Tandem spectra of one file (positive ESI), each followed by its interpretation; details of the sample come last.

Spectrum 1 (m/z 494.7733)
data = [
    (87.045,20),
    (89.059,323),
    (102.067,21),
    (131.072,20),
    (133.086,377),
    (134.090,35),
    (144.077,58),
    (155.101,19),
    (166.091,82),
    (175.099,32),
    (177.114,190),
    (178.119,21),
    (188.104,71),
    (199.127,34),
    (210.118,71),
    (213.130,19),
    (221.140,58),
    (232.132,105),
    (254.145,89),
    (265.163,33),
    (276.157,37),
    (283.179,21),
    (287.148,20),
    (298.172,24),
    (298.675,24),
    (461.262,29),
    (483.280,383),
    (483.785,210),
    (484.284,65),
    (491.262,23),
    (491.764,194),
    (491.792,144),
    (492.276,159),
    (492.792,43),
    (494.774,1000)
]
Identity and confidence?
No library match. No formula scored well. By mass alone: 89.059 C4H9O2+, 87.045 C4H7O2+. Observed at 3.9 min.

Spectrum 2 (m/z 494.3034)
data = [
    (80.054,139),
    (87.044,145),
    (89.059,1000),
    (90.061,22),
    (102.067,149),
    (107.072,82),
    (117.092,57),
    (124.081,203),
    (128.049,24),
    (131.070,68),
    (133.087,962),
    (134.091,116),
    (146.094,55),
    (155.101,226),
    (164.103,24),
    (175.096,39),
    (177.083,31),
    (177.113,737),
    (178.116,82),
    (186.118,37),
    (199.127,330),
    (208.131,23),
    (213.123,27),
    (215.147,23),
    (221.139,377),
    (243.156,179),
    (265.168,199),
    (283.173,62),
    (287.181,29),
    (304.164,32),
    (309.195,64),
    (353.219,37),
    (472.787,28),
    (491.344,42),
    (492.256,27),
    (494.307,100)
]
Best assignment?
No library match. No formula scored well. By mass alone: 89.059 C4H9O2+, 87.044 C4H7O2+. Observed at 4.0 min.

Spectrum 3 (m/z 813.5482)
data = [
    (147.119,29),
    (159.118,86),
    (161.134,71),
    (173.133,31),
    (177.128,32),
    (197.131,29),
    (199.152,30),
    (225.163,37),
    (227.143,24),
    (273.190,28),
    (281.190,24),
    (319.244,27),
    (335.243,24),
    (337.255,135),
    (353.249,211,"C24H33O2+"),
    (354.250,30),
    (355.264,888,"C24H35O2+"),
    (356.267,100),
    (359.264,25),
    (371.257,177,"C24H35O3+"),
    (372.261,56),
    (373.276,1000,"C24H37O3+"),
    (374.277,156),
    (375.281,46),
    (387.257,48),
    (389.269,128,"C24H37O4+"),
    (390.273,45),
    (391.288,181,"C24H39O4+"),
    (392.286,57),
    (405.163,30),
    (405.263,195,"C24H37O5+"),
    (407.280,300,"C24H39O5+"),
    (408.287,64),
    (409.297,578,"C24H41O5+"),
    (410.299,91),
    (429.261,27)
]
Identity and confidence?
Best ion formula, uncertain: C48H77O10+. Another ion of the same compound would help confirm this. Observed at 5.6 min.

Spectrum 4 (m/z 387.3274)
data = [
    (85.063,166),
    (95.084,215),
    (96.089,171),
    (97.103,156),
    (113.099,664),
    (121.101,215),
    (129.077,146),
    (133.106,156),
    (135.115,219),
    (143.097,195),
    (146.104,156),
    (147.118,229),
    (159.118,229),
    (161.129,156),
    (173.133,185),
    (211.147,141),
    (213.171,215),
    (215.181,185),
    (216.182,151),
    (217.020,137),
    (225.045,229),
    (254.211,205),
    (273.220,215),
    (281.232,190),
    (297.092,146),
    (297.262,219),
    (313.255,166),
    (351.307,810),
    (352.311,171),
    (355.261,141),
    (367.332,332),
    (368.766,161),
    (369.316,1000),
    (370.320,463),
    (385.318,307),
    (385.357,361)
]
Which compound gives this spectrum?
Best ion formula, uncertain: C26H43O2+. A better scan would help confirm this. Some main peaks are unassigned, so the spectrum may be mixed. Observed at 8.3 min.

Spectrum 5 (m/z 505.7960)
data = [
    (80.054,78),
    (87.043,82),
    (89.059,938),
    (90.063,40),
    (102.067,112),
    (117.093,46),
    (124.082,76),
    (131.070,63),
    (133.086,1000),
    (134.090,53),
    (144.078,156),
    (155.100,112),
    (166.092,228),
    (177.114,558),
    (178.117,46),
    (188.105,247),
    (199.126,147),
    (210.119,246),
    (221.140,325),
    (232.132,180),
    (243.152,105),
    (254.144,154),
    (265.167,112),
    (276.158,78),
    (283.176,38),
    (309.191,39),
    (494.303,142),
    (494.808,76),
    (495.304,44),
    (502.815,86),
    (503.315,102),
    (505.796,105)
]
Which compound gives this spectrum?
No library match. No formula scored well. By mass alone: 89.059 C4H9O2+, 87.043 C4H7O2+. Observed at 3.9 min.

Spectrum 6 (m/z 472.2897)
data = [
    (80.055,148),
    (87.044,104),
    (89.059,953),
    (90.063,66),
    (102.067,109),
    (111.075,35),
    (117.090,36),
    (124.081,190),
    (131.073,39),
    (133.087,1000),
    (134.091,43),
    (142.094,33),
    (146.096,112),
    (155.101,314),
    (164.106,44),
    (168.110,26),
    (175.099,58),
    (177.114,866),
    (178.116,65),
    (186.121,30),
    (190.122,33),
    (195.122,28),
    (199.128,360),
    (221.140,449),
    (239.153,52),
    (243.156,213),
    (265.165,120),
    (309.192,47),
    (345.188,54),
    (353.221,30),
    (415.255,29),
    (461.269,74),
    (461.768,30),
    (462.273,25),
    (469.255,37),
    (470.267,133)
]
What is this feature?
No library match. No formula scored well. By mass alone: 89.059 C4H9O2+, 87.044 C4H7O2+. Observed at 3.9 min.

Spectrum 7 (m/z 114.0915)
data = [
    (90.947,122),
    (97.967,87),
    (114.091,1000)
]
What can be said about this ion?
Composition C6H12NO+; not identified further. Another ion of the same compound would help confirm this. Observed at 7.8 min.

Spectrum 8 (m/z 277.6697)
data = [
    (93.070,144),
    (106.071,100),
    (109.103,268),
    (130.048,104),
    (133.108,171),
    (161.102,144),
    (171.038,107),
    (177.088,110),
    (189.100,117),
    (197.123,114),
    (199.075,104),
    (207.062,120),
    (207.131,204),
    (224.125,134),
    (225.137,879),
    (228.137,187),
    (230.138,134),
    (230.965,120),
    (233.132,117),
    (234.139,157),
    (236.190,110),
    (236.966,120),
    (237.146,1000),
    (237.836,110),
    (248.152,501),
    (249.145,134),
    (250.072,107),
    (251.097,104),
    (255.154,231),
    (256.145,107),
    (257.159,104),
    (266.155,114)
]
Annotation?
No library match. No formula scored well. Observed at 6.3 min.

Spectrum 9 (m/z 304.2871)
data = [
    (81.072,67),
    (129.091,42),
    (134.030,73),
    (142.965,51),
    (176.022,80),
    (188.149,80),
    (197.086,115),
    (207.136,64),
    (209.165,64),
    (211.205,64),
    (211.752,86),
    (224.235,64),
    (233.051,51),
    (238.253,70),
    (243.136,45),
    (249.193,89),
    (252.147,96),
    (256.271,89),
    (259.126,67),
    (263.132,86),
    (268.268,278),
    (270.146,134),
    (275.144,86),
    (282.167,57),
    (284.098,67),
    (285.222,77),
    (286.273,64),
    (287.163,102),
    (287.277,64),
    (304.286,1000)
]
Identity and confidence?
Best ion formula, uncertain: C17H38NO3+. A better scan would help confirm this. Observed at 6.3 min.

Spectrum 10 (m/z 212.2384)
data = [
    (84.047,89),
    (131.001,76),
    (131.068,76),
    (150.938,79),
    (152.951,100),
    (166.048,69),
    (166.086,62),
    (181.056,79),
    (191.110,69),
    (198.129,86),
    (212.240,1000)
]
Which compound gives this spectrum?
Best ion formula, uncertain: C14H30N+. Possibly formed in the source. Observed at 7.8 min.

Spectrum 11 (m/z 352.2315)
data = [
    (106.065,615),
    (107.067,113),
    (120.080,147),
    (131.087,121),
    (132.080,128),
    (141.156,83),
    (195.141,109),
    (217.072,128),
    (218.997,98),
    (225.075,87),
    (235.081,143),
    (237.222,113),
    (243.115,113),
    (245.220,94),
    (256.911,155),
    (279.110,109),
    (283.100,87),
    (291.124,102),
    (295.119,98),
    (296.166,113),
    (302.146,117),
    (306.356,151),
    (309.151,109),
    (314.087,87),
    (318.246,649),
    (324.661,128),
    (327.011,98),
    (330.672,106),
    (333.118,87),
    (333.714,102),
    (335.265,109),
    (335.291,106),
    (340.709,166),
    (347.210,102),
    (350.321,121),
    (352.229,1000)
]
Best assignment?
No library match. No formula scored well. Mass differences fit H2S to 318.246. By mass alone: 106.065 C7H8N+. Observed at 7.5 min.

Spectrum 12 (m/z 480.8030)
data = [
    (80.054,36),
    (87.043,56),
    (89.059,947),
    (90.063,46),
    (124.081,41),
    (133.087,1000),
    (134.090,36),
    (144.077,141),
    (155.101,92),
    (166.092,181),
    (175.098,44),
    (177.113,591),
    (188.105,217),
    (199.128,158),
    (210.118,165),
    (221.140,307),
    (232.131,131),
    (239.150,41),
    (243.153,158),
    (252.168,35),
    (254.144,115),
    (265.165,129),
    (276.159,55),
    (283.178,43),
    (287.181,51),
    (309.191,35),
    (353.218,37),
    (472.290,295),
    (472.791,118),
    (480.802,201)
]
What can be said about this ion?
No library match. No formula scored well. By mass alone: 89.059 C4H9O2+, 87.043 C4H7O2+. Observed at 3.8 min.

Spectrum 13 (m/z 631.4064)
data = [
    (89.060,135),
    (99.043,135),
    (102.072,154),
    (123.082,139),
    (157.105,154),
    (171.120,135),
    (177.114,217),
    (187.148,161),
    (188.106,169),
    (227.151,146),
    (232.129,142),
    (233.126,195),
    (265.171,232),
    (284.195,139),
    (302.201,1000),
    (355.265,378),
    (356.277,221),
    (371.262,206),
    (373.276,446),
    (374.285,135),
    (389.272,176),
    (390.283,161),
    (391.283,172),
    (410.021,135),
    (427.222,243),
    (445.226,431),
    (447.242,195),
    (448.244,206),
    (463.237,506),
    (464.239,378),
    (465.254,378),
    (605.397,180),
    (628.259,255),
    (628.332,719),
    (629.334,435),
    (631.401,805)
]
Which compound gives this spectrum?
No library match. No formula scored well. By mass alone: 123.082 C8H11O+, 89.060 C4H9O2+. Observed at 5.5 min.

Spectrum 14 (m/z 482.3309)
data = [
    (92.052,336,"C3H10NS+"),
    (107.083,127),
    (123.118,344,"C9H15+"),
    (134.038,127),
    (145.105,208,"C8H17S+"),
    (146.109,147),
    (147.120,178,"C8H19S+"),
    (162.114,351,"C7H16NO3+"),
    (173.134,212),
    (174.097,182),
    (185.137,208,"C11H21S+"),
    (223.146,166,"C17H19+"),
    (224.101,143),
    (227.181,162),
    (228.240,151),
    (319.231,197,"C17H35O3S+"),
    (335.190,205),
    (337.253,201),
    (347.236,139,"C22H35OS+"),
    (353.204,413),
    (353.278,166),
    (355.259,239,"C24H35O2+"),
    (355.287,182),
    (357.281,235),
    (428.298,838,"C27H42NOS+"),
    (429.296,220),
    (429.331,174),
    (430.304,278),
    (445.272,151),
    (446.309,707,"C27H44NO2S+"),
    (447.313,386),
    (452.257,278),
    (464.318,595,"C27H46NO3S+"),
    (479.322,131),
    (480.338,293),
    (482.330,1000,"precursor")
]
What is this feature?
Tentatively CSCCNC(=O)CCC(C)C1CCC2C3C(O)CC4CC(O)CCC4(C)C3CC(O)C12C or a related isomer (C27H47NO4S, [M+H]+). Likely class: Steroids and steroid derivatives. A better scan would help confirm this. Observed at 6.0 min.
Ranked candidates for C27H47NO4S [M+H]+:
  CSCCNC(=O)CCC(C)C1CCC2C3C(O)CC4CC(O)CCC4(C)C3CC(O)C12C, p=37%
  CSCCNC(=O)CCC(C)C1CCC2C3C(O)C(O)C4CC(O)CCC4(C)C3CCC12C, p=11%
  other, p=52%

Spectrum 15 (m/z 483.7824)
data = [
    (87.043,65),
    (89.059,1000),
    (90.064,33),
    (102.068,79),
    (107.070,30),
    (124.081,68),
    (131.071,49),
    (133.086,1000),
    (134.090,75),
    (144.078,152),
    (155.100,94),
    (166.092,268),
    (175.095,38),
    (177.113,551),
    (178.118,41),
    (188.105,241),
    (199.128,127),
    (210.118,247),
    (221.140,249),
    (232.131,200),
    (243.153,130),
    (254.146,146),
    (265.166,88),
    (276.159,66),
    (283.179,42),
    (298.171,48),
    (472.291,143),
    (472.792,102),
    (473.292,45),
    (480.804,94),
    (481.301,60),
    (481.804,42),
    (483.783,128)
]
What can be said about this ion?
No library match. No formula scored well. By mass alone: 89.059 C4H9O2+, 87.043 C4H7O2+. Observed at 3.8 min.

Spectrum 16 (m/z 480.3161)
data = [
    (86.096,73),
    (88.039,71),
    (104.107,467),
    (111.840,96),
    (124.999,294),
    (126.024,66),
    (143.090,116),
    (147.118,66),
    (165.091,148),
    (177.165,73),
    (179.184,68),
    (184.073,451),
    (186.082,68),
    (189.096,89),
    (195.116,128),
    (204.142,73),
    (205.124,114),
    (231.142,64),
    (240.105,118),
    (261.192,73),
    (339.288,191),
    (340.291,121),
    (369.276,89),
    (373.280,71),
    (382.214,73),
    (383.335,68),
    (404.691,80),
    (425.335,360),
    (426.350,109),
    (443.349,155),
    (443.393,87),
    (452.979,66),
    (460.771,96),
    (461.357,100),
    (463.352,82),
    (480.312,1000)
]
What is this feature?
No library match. No formula scored well. By mass alone: 104.107 C5H14NO+, 88.039 C3H6NO2+, 86.096 C5H12N+. Observed at 7.9 min.

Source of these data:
Source: Mus musculus
MS platform: maXis
Study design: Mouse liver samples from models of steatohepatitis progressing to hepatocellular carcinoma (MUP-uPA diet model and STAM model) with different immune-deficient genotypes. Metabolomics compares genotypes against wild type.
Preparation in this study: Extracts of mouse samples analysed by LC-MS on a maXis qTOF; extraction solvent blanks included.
Sample metadata: model: MUP-uPA
Project: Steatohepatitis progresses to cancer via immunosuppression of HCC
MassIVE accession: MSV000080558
